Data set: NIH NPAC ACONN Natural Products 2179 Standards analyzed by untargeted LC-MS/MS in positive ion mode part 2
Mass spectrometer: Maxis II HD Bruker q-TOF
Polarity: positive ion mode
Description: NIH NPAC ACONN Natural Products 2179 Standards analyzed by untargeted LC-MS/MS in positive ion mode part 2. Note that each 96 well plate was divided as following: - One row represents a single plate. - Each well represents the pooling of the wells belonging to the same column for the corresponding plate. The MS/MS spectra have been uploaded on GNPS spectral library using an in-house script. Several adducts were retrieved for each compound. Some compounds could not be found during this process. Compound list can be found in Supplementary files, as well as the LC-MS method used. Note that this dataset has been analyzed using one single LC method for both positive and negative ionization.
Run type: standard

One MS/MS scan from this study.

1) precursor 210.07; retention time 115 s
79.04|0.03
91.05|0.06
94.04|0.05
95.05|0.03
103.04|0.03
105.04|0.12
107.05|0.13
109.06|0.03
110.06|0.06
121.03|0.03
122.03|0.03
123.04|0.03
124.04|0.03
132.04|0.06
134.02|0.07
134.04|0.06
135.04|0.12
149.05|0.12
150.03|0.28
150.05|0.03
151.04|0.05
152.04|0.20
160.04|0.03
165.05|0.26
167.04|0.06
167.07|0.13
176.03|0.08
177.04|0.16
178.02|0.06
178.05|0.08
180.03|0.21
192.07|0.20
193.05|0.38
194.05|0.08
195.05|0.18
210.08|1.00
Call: Tentative composition C10H12NO4+. (p = 0.83).
Structure candidates for C10H11NO4 [M+H]+, most likely first: Chaetosisoindolinone, COc1cc2c(c(O)c1O)C(C)NC2=O, p=0.14; something else, p=0.86
